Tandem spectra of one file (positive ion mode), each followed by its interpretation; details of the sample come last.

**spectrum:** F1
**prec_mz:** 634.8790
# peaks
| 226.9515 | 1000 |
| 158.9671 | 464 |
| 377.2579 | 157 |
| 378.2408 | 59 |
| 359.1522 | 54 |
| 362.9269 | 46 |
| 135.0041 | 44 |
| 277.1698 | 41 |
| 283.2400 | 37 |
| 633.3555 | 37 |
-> Likely inorganic or metal-containing ion. (p = 0.80). It comes off at 9.7 min.

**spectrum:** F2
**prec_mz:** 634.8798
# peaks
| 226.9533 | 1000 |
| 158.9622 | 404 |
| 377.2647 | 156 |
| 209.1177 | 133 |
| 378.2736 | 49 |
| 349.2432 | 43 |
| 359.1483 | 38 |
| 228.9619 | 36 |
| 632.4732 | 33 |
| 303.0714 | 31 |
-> Likely inorganic or metal-containing ion. This scan alone may not settle the call. (p = 0.78). It comes off at 9.7 min.

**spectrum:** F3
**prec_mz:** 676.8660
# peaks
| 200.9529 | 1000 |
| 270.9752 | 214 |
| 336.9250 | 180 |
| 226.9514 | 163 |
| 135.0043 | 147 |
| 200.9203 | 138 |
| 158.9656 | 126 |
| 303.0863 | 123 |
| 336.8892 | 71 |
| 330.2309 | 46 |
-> Likely inorganic or metal-containing ion. (p = 0.80). It comes off at 10.6 min.

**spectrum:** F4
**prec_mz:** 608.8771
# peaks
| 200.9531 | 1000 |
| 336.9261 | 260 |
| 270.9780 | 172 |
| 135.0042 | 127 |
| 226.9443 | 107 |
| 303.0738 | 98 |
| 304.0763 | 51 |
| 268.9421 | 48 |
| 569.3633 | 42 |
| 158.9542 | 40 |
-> Likely inorganic or metal-containing ion. (p = 0.80). It comes off at 9.7 min.

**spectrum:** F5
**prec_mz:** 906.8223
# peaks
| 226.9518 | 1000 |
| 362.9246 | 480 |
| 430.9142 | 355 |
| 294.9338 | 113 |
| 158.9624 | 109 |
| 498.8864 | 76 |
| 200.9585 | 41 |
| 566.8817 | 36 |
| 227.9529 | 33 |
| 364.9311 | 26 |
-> Probably not a sample metabolite as such: salt cluster ion, C13H13O26Na14+. (p = 0.90). It comes off at 11.0 min.

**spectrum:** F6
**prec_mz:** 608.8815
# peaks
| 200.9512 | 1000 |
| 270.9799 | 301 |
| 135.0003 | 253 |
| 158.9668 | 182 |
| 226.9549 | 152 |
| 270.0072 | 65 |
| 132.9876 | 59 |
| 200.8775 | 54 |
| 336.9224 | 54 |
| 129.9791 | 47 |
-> Likely inorganic or metal-containing ion. (p = 0.80). It comes off at 11.0 min.

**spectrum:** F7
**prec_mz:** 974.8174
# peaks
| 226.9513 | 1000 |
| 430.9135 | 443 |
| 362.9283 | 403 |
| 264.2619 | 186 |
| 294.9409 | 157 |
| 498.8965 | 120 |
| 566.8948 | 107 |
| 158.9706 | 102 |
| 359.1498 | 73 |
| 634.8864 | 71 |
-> Probably not a sample metabolite as such: salt cluster ion, C14H14O28Na15+. (p = 0.65). It comes off at 10.1 min.

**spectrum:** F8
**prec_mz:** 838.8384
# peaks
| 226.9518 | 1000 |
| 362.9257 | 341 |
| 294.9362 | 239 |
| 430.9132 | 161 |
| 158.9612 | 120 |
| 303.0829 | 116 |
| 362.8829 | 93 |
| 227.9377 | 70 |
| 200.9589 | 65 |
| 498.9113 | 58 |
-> Probably not a sample metabolite as such: salt cluster ion, C12H8O20F6Na11+. (p = 0.89). It comes off at 10.2 min.

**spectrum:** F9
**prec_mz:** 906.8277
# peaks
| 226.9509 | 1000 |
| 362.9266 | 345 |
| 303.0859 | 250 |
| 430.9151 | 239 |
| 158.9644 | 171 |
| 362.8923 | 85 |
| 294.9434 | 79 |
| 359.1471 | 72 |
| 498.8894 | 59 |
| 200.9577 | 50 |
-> Probably not a sample metabolite as such: salt cluster ion, C13H13O26Na14+. This scan alone may not settle the call. (p = 0.88). It comes off at 10.0 min.

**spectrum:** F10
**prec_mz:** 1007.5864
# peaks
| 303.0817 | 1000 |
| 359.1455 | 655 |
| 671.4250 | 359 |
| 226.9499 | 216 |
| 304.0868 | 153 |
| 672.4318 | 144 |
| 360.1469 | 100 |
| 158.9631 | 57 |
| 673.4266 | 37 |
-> Ion formula probably C53H88N2O14P+. Another ion of the same compound would help confirm this. (p = 0.71). It comes off at 10.3 min.

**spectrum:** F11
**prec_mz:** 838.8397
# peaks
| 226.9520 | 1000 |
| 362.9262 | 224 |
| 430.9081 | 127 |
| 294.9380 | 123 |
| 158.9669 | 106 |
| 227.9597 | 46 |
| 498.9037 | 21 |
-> Probably not a sample metabolite as such: salt cluster ion, C12H8O20F6Na11+. (p = 0.89). It comes off at 10.8 min.

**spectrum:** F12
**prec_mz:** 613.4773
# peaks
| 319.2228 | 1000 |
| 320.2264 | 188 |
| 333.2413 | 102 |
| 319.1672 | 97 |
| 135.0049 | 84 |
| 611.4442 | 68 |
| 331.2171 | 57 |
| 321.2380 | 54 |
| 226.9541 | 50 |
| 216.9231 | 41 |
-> Ion formula probably C39H65O5+. This scan alone may not settle the call. Much of the strong signal is not assigned to this ion. It comes off at 9.5 min.

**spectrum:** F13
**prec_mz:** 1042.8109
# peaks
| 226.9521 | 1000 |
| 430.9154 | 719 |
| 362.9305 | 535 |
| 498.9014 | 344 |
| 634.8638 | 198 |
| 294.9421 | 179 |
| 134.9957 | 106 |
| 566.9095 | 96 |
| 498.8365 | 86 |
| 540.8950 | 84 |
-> Probably not a sample metabolite as such: salt cluster ion, C15H11O26F6Na14+. (p = 0.94). It comes off at 10.5 min.

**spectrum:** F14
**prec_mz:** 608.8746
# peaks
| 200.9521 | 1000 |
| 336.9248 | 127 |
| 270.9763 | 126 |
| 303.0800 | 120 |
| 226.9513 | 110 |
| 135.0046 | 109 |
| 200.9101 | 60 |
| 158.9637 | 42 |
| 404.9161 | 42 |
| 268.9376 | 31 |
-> Likely inorganic or metal-containing ion. (p = 0.80). It comes off at 9.6 min.

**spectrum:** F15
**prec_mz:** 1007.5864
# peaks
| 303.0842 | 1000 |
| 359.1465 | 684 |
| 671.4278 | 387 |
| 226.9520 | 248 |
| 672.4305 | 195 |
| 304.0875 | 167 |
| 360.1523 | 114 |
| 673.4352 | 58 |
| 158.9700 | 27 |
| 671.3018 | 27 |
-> Ion formula probably C53H88N2O14P+. Another ion of the same compound would help confirm this. (p = 0.73). It comes off at 10.3 min.

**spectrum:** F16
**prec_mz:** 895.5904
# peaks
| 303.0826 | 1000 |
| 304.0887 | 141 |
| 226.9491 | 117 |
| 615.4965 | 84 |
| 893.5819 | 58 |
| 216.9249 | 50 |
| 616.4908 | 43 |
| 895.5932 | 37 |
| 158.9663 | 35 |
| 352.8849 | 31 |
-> Ion formula probably C50H85N2NaO8P+. Another ion of the same compound would help confirm this. (p = 0.69). It comes off at 9.9 min.

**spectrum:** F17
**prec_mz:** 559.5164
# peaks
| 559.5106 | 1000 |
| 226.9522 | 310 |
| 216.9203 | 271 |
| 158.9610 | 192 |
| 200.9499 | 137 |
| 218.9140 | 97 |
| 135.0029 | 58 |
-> Likely inorganic or metal-containing ion. (p = 0.80). It comes off at 9.9 min.

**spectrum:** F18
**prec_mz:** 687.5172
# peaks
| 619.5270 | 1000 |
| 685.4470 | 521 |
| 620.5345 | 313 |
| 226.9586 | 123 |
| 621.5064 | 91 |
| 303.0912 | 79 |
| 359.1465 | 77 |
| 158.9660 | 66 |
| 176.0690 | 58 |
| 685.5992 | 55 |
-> Likely inorganic or metal-containing ion. (p = 0.80). It comes off at 10.9 min.

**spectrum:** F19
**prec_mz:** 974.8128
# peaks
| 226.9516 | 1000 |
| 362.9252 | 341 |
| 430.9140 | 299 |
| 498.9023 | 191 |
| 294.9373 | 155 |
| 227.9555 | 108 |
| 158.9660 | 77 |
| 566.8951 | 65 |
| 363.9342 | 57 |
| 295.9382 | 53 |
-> Probably not a sample metabolite as such: salt cluster ion, C14H14O28Na15+. (p = 0.65). It comes off at 10.6 min.

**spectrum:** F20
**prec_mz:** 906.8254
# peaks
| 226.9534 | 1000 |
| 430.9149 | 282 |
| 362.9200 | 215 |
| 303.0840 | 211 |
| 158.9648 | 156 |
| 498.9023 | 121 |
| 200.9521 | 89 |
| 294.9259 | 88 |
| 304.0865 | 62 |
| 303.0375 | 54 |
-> Probably not a sample metabolite as such: salt cluster ion, C13H13O26Na14+. This scan alone may not settle the call. (p = 0.88). It comes off at 10.0 min.

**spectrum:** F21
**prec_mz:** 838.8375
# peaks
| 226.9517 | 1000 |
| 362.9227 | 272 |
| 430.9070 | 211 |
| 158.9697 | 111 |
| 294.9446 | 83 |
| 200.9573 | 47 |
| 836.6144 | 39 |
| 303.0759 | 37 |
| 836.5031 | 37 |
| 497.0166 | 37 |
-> Probably not a sample metabolite as such: salt cluster ion, C12H8O20F6Na11+. (p = 0.89). It comes off at 9.6 min.

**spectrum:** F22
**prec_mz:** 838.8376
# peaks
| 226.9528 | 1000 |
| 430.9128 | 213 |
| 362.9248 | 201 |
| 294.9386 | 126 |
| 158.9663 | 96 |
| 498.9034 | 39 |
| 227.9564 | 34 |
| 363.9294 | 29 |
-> Probably not a sample metabolite as such: salt cluster ion, C12H8O20F6Na11+. (p = 0.89). It comes off at 11.3 min.

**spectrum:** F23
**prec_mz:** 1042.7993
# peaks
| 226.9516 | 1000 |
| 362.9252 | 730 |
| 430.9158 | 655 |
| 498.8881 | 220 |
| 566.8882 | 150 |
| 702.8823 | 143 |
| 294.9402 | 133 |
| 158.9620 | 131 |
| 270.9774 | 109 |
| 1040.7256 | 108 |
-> Ion formula probably C64H109NNaO8+. Another ion of the same compound would help confirm this. Much of the strong signal is not assigned to this ion. It comes off at 11.1 min.

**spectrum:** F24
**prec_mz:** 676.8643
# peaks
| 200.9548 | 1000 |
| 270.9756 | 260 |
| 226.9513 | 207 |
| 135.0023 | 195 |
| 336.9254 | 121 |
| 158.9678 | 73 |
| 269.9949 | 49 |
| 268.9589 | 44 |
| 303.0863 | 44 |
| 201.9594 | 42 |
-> Likely inorganic or metal-containing ion. (p = 0.80). It comes off at 10.8 min.

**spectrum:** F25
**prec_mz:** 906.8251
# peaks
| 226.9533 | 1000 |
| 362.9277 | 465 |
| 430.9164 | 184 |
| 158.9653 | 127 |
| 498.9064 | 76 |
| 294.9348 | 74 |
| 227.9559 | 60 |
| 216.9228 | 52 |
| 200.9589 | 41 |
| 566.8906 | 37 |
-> Probably not a sample metabolite as such: salt cluster ion, C13H13O26Na14+. This scan alone may not settle the call. (p = 0.88). It comes off at 10.6 min.

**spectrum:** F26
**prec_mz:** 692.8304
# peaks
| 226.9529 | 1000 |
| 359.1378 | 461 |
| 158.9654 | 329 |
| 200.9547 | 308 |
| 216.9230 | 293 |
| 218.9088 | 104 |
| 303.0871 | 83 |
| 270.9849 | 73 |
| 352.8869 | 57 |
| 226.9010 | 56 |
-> Likely inorganic or metal-containing ion. (p = 0.80). It comes off at 10.6 min.

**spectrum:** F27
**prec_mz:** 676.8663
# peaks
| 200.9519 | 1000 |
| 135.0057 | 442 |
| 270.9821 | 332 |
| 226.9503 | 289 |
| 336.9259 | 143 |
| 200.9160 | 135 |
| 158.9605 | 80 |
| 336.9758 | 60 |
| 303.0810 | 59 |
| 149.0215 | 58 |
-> Likely inorganic or metal-containing ion. (p = 0.80). It comes off at 10.8 min.

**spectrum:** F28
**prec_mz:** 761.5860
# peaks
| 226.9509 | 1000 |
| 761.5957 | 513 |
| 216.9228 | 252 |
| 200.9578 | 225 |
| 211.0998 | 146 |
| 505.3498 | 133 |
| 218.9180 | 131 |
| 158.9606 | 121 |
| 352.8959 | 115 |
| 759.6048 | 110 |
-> Ion formula probably C42H83NO8P+. What was isolated is the M+1 isotope of that ion. It comes off at 10.8 min.

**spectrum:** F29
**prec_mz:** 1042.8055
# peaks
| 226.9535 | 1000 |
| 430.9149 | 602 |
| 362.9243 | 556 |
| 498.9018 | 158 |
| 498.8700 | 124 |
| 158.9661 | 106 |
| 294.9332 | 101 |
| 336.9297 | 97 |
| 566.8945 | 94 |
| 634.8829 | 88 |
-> Probably not a sample metabolite as such: salt cluster ion, C15H11O26F6Na14+. (p = 0.94). It comes off at 10.5 min.

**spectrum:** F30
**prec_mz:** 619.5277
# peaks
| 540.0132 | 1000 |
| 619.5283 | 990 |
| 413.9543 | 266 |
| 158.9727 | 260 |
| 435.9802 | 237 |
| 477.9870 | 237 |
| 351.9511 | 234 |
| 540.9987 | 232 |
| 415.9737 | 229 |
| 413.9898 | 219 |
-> Ion formula probably C39H71O5+. Another ion of the same compound would help confirm this. Much of the strong signal is not assigned to this ion. It comes off at 10.9 min.

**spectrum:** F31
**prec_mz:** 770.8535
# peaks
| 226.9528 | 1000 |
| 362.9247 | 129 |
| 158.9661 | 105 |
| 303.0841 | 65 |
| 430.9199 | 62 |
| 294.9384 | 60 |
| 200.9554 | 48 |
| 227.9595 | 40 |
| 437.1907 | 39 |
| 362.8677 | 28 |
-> Probably not a sample metabolite as such: salt cluster ion, C11H7O18F6Na10+. (p = 0.90). It comes off at 9.7 min.

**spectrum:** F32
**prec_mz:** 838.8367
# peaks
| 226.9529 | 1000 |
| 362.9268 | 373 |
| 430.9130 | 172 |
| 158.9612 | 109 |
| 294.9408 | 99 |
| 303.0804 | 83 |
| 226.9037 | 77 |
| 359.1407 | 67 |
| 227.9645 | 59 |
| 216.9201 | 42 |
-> Probably not a sample metabolite as such: salt cluster ion, C12H8O20F6Na11+. (p = 0.89). It comes off at 9.7 min.

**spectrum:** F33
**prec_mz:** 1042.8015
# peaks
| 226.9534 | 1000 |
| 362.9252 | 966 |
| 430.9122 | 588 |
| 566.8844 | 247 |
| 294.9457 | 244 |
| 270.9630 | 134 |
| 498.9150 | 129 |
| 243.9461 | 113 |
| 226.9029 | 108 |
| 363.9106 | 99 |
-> Probably not a sample metabolite as such: salt cluster ion, C15H13O28F3Na15+. (p = 0.95). It comes off at 11.1 min.

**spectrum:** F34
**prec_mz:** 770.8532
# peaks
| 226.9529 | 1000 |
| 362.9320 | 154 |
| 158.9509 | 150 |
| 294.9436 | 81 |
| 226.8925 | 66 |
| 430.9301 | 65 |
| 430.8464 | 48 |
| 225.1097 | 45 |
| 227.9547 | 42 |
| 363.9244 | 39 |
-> Probably not a sample metabolite as such: salt cluster ion, C11H7O18F6Na10+. (p = 0.90). It comes off at 10.2 min.

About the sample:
Source given for the study: animalia
Instrument: maXis
Preparation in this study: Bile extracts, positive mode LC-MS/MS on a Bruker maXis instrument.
Method: positive mode LC-MS/MS, maXis
Material: bile
Title: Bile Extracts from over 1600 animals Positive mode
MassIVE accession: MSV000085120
